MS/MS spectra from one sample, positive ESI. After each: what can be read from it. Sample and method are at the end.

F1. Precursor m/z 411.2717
- dominant (>33%): 169.0471 [C6H10NaO4+] 97.0260 [C3H6NaO2+] 139.0359 [C5H8NaO3+]
- intermediate (8-33%): 83.0091 113.0206 [C3H6NaO3+] 281.1356 [C13H22NaO5+ loss of C8H18O] 55.0549 [C4H7+] 237.0556 156.0398 234.0620 123.0780 [C6H12NaO+]
- minor (<8%): 147.1151 69.0701 [C5H9+] 96.0170 271.1865 53.9432
Interpretation: Likely formula C21H40O6 ([M+Na]+, ion C21H40NaO6+). A better scan would help confirm this. Estimated probability 0.80. Elutes at 612 s.

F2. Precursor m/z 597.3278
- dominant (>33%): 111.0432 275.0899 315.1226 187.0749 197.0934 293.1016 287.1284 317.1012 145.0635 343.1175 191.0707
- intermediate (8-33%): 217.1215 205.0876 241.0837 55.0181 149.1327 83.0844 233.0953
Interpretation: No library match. No confident formula. Fragments with one fitting formula: 149.1327 C11H17+, 55.0181 C3H3O+. Elutes at 612 s.

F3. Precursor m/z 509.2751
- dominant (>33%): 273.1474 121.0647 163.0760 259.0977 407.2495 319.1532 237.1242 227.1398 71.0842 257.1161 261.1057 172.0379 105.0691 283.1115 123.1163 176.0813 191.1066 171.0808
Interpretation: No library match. No confident formula. Fragments with one fitting formula: 123.1163 C9H15+, 121.0647 C8H9O+. Elutes at 613 s.

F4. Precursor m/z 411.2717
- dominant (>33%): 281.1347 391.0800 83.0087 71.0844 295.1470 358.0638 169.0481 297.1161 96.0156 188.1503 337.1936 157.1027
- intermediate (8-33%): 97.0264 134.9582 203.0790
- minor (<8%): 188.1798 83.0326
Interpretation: Best ion formula, uncertain: C21H40NaO6+. A better scan would help confirm this. Much of the strong signal is not assigned to this ion. Elutes at 613 s.

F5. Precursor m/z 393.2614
- dominant (>33%): 69.0705 [C5H9+] 122.0386
- intermediate (8-33%): 231.1184 347.9644
Interpretation: Best ion formula, uncertain: C21H38NaO5+. Another ion of the same compound would help confirm this. Estimated probability 0.84. Elutes at 613 s.

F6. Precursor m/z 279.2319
- dominant (>33%): 67.0541 [C5H7+] 81.0700 [C6H9+ loss of C12H22O2]
- intermediate (8-33%): 95.0851 [C7H11+ loss of C11H20O2] 55.0537 [C4H7+] 79.0541 [C6H7+]
- minor (<8%): 69.0698 [C5H9+] 91.0549 [C7H7+ loss of C11H24O2] 68.0575 80.0613 133.0981 135.0524 119.0857 57.0686 69.0320 135.1150 109.1012 105.0685 147.1179
Interpretation: Likely formula C18H30O2 ([M+H]+, ion C18H31O2+). Class: Fatty Acyls. Estimated probability 0.74. Elutes at 614 s.

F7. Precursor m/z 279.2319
- dominant (>33%): 67.0542 [C5H7+] 81.0700 [C6H9+ loss of C12H22O2] 95.0854 [C7H11+ loss of C11H20O2] 79.0541 [C6H7+]
- intermediate (8-33%): 93.0698 [C7H9+ loss of C11H22O2] 55.0543 [C4H7+]
- minor (<8%): 69.0699 [C5H9+] 53.0370 105.0695 [C8H9+ loss of C10H22O2] 94.0736 109.1033 85.0637 145.0989 107.0848 87.0420 91.0527
Interpretation: Likely formula C18H30O2 ([M+H]+, ion C18H31O2+). Class: Fatty Acyls. Estimated probability 0.74. Elutes at 615 s.

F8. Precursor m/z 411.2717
- dominant (>33%): 281.1364 [C13H22NaO5+ loss of C8H18O]
- intermediate (8-33%): 109.0655 [C7H9O+] 149.0972 171.0807 [C12H11O+] 223.0948 [C10H16NaO4+ loss of C11H24O2] 187.1469 [C14H19+] 140.1073
- minor (<8%): 207.0978 183.0617 [C7H12NaO4+] 81.0015 109.1022 156.0369 125.0604 [C7H9O2+] 169.0438 131.0862 [C10H11+] 338.1884 97.9554 123.1260
Interpretation: Likely formula C21H40O6 ([M+Na]+, ion C21H40NaO6+). A better scan would help confirm this. Estimated probability 0.80. Elutes at 615 s.

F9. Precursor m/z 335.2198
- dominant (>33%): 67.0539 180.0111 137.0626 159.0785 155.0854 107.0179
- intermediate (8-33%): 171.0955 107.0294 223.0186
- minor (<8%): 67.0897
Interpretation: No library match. No confident formula. Fragments with one fitting formula: 67.0539 C5H7+. Elutes at 616 s.

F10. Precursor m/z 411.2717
- dominant (>33%): 281.1353 [C13H22NaO5+ loss of C8H18O]
- intermediate (8-33%): 193.1611 81.0705 [C6H9+] 97.0225 91.0523
- minor (<8%): 282.1328 287.0966 97.0628 [C4H10NaO+] 79.0510 70.9905 169.0453 327.1808
Interpretation: Likely formula C21H40O6 ([M+Na]+, ion C21H40NaO6+). A better scan would help confirm this. Estimated probability 0.80. Elutes at 619 s.

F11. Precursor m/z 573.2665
- dominant (>33%): 573.2652 [precursor] 511.2649 [C28H40NaO7+ loss of CH2O3] 357.1302 [C18H22NaO6+] 555.2557 [C29H40NaO9+ loss of H2O]
- intermediate (8-33%): 339.1208 [C18H20NaO5+] 383.1090 [C19H20NaO7+ loss of C10H22O3] 295.1491 401.1208 [C19H22NaO8+ loss of C10H20O2] 69.0698 [C5H9+] 317.1398
- minor (<8%): 512.2676 527.2648 295.1285 83.0478 105.0689 [C8H9+] 566.4391 139.1113 [C9H15O+] 317.1979
Interpretation: Best ion formula, uncertain: C29H42NaO10+. Estimated probability 0.84. Elutes at 620 s.

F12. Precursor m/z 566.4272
- dominant (>33%): 227.1756 [C12H23N2O2+] 86.0963 [C5H12N+] 199.1804 [C11H23N2O+]
- intermediate (8-33%): 340.2590 [C18H34N3O3+] 267.2434 [C16H31N2O+] 295.2380 [C17H31N2O2+]
- minor (<8%): 154.1591 [C10H20N+] 408.3217 [C23H42N3O3+ loss of C7H14N2O2] 228.1776
Interpretation: [M+H]+ of C30H55N5O5; a weak lead is Viscumamide, CCC(C)C1NC(=O)C(CC(C)C)NC(=O)C(C(C)CC)NC(=O)C(CC(C)C)NC(=O)C(CC(C)C)NC1=O or something close to it. Class: Carboxylic acids and derivatives. Estimated probability 0.51. Elutes at 625 s.
Candidates for C30H55N5O5 [M+H]+, with the chance of each: CC(C)CC1NC(=O)C(CC(C)C)NC(=O)C(CC(C)C)NC(=O)C(CC(C)C)NC(=O)C(CC(C)C)NC1=O (19%); Viscumamide, CCC(C)C1NC(=O)C(CC(C)C)NC(=O)C(C(C)CC)NC(=O)C(CC(C)C)NC(=O)C(CC(C)C)NC1=O (13%); Clavatustide C, CCC(C)C1NC(=O)C(CC(C)C)NC(=O)C(CC(C)C)NC(=O)C(CC(C)C)NC(=O)C(C(C)CC)NC1=O (7%); Cyclo-(L-Ile-Leu-Leu-Leu-Leu), CCC(C)C1NC(=O)C(CC(C)C)NC(=O)C(CC(C)C)NC(=O)C(CC(C)C)NC(=O)C(CC(C)C)NC1=O (7%); other (54%)

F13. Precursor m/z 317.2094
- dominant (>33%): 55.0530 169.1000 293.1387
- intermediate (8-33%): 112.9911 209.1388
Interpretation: Ion formula C18H30NaO3+; adduct and structure open. Another ion of the same compound would help confirm this. Elutes at 625 s.

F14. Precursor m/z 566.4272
- dominant (>33%): 227.1755 [C12H23N2O2+] 86.0964 [C5H12N+] 199.1805 [C11H23N2O+]
- intermediate (8-33%): 340.2587 [C18H34N3O3+] 295.2371 [C17H31N2O2+] 267.2431 [C16H31N2O+]
- minor (<8%): 154.1585 [C10H20N+] 408.3218 425.3477 322.2485
Interpretation: [M+H]+ of C30H55N5O5; a weak lead is Viscumamide, CCC(C)C1NC(=O)C(CC(C)C)NC(=O)C(C(C)CC)NC(=O)C(CC(C)C)NC(=O)C(CC(C)C)NC1=O or something close to it. Class: Carboxylic acids and derivatives. Estimated probability 0.51. Elutes at 626 s.
Candidates for C30H55N5O5 [M+H]+, with the chance of each: CC(C)CC1NC(=O)C(CC(C)C)NC(=O)C(CC(C)C)NC(=O)C(CC(C)C)NC(=O)C(CC(C)C)NC1=O (19%); Viscumamide, CCC(C)C1NC(=O)C(CC(C)C)NC(=O)C(C(C)CC)NC(=O)C(CC(C)C)NC(=O)C(CC(C)C)NC1=O (13%); Clavatustide C, CCC(C)C1NC(=O)C(CC(C)C)NC(=O)C(CC(C)C)NC(=O)C(CC(C)C)NC(=O)C(C(C)CC)NC1=O (7%); Cyclo-(L-Ile-Leu-Leu-Leu-Leu), CCC(C)C1NC(=O)C(CC(C)C)NC(=O)C(CC(C)C)NC(=O)C(CC(C)C)NC(=O)C(CC(C)C)NC1=O (7%); other (54%)

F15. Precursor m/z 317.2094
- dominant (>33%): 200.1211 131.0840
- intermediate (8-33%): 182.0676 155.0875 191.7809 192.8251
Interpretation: Ion formula C18H30NaO3+; adduct and structure open. Another ion of the same compound would help confirm this. Much of the strong signal is not assigned to this ion. Elutes at 627 s.

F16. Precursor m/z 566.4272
- dominant (>33%): 227.1755 [C12H23N2O2+] 86.0964 [C5H12N+] 199.1802 [C11H23N2O+]
- intermediate (8-33%): 340.2595 [C18H34N3O3+] 267.2429 [C16H31N2O+] 295.2379 [C17H31N2O2+]
- minor (<8%): 154.1592 [C10H20N+] 408.3215
Interpretation: [M+H]+ of C30H55N5O5; a weak lead is Viscumamide, CCC(C)C1NC(=O)C(CC(C)C)NC(=O)C(C(C)CC)NC(=O)C(CC(C)C)NC(=O)C(CC(C)C)NC1=O or something close to it. Class: Carboxylic acids and derivatives. Estimated probability 0.51. Elutes at 627 s.
Candidates for C30H55N5O5 [M+H]+, with the chance of each: CC(C)CC1NC(=O)C(CC(C)C)NC(=O)C(CC(C)C)NC(=O)C(CC(C)C)NC(=O)C(CC(C)C)NC1=O (19%); Viscumamide, CCC(C)C1NC(=O)C(CC(C)C)NC(=O)C(C(C)CC)NC(=O)C(CC(C)C)NC(=O)C(CC(C)C)NC1=O (13%); Clavatustide C, CCC(C)C1NC(=O)C(CC(C)C)NC(=O)C(CC(C)C)NC(=O)C(CC(C)C)NC(=O)C(C(C)CC)NC1=O (7%); Cyclo-(L-Ile-Leu-Leu-Leu-Leu), CCC(C)C1NC(=O)C(CC(C)C)NC(=O)C(CC(C)C)NC(=O)C(CC(C)C)NC(=O)C(CC(C)C)NC1=O (7%); other (54%)

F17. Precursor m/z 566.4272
- dominant (>33%): 227.1755 [C12H23N2O2+] 86.0963 [C5H12N+] 199.1803 [C11H23N2O+]
- intermediate (8-33%): 340.2591 [C18H34N3O3+] 295.2390 267.2431 [C16H31N2O+]
- minor (<8%): 154.1598 [C10H20N+] 408.3219 425.3504 322.2475 228.1788
Interpretation: [M+H]+ of C30H55N5O5; a weak lead is Viscumamide, CCC(C)C1NC(=O)C(CC(C)C)NC(=O)C(C(C)CC)NC(=O)C(CC(C)C)NC(=O)C(CC(C)C)NC1=O or something close to it. Class: Carboxylic acids and derivatives. Estimated probability 0.51. Elutes at 629 s.
Candidates for C30H55N5O5 [M+H]+, with the chance of each: CC(C)CC1NC(=O)C(CC(C)C)NC(=O)C(CC(C)C)NC(=O)C(CC(C)C)NC(=O)C(CC(C)C)NC1=O (19%); Viscumamide, CCC(C)C1NC(=O)C(CC(C)C)NC(=O)C(C(C)CC)NC(=O)C(CC(C)C)NC(=O)C(CC(C)C)NC1=O (13%); Clavatustide C, CCC(C)C1NC(=O)C(CC(C)C)NC(=O)C(CC(C)C)NC(=O)C(CC(C)C)NC(=O)C(C(C)CC)NC1=O (7%); Cyclo-(L-Ile-Leu-Leu-Leu-Leu), CCC(C)C1NC(=O)C(CC(C)C)NC(=O)C(CC(C)C)NC(=O)C(CC(C)C)NC(=O)C(CC(C)C)NC1=O (7%); other (54%)

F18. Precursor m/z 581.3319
- dominant (>33%): 563.3204 [C31H47O9+ loss of H2O] 135.0795 [C9H11O+] 95.0855 [C7H11+] 187.0736 363.1422 [C19H23O7+]
- intermediate (8-33%): 57.0694 [C4H9+] 109.1008 [C8H13+] 239.0901 519.2952 [C29H43O8+ loss of C2H6O2] 381.1525 [C19H25O8+] 71.0853 [C5H11+] 111.0436 [C6H7O2+] 237.0743 191.0697 [C11H11O3+] 95.0493 [C6H7O+] 185.0958 [C13H13O+] 207.1002 209.0775
Interpretation: Likely formula C31H48O10 ([M+H]+, ion C31H49O10+). Estimated probability 0.89. Elutes at 633 s.

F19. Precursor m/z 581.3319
- dominant (>33%): 563.3209 [C31H47O9+ loss of H2O] 57.0695 [C4H9+] 71.0852 [C5H11+] 187.0748 [C12H11O2+] 201.0908 [C13H13O2+] 273.1504 301.1452
- intermediate (8-33%): 67.0540 [C5H7+] 145.0978 109.1005 [C8H13+] 123.0449 [C7H7O2+] 187.1108 [C13H15O+] 239.1046 209.0929 209.1311 109.0274 [C6H5O2+] 95.0482 [C6H7O+] 290.1412
Interpretation: Likely formula C31H48O10 ([M+H]+, ion C31H49O10+). A better scan would help confirm this. Estimated probability 0.88. Elutes at 634 s.

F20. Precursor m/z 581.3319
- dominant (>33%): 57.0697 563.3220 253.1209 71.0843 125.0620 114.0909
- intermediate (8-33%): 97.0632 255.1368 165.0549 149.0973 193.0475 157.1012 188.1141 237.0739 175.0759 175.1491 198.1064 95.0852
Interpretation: Ion formula C31H49O10+; adduct and structure open. A better scan would help confirm this. Elutes at 635 s.

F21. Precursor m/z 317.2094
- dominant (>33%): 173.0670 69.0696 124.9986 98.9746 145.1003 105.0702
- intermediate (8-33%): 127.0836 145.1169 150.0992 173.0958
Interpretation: Ion formula C18H30NaO3+; adduct and structure open. Another ion of the same compound would help confirm this. Elutes at 636 s.

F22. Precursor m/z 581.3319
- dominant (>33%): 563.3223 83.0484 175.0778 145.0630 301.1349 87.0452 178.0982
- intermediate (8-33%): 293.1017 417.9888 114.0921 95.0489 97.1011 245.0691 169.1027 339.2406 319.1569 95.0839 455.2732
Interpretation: Ion formula C31H49O10+; adduct and structure open. A better scan would help confirm this. Elutes at 637 s.

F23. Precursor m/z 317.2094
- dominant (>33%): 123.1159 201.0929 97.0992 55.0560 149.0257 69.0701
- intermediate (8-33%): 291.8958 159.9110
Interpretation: Ion formula C18H30NaO3+; adduct and structure open. Another ion of the same compound would help confirm this. Much of the strong signal is not assigned to this ion. Elutes at 637 s.

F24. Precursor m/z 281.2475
- dominant (>33%): 55.0540 [C4H7+]
- intermediate (8-33%): 95.0849 [C7H11+ loss of C11H22O2] 69.0699 [C5H9+] 67.0534 [C5H7+] 57.0687 81.0698 [C6H9+] 93.0688 [C7H9+ loss of C11H24O2] 83.0848 [C6H11+ loss of C12H22O2] 91.0531 105.0695 [C8H9+ loss of C10H24O2] 83.0493 [C5H7O+ loss of C13H26O] 108.0557
- minor (<8%): 85.0290 [C4H5O2+ loss of C14H28] 70.0655 109.1011 [C8H13+ loss of C10H20O2] 120.0905 135.1163 [C10H15+ loss of C8H18O2] 111.0799 [C7H11O+ loss of C11H22O]
Interpretation: Ion formula C18H33O2+; adduct and structure open. Class: Fatty Acyls. Estimated probability 1.00. Elutes at 638 s.

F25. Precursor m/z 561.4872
- dominant (>33%): 69.0711 95.0854 [C7H11+] 81.0702 [C6H9+] 109.1010 [C8H13+] 97.1009 [C7H13+] 83.0845 [C6H11+] 561.4874 [precursor] 151.1476 [C11H19+]
- intermediate (8-33%): 67.0540 [C5H7+] 135.1182 347.2605 543.4767 [C36H63O3+ loss of H2O] 107.0843 477.3922 [C30H53O4+ loss of C6H12] 207.1384 [C13H19O2+] 402.3340 157.1233 131.0856 [C10H11+]
Interpretation: Ion formula C36H65O4+; adduct and structure open. Estimated probability 0.94. Elutes at 639 s.

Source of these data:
Species: Austrobuxus carunculatus
Preparation in this study: Fruit extracted with ethyl acetate; Agilent 6540 Q-TOF LC-MS/MS, DDA, positive ionisation.
Method: Agilent 6540 Q-TOF, DDA, positive mode
Material: fruit
Extract: ethyl acetate
Data set: Austrobuxus carunculatus submission
MassIVE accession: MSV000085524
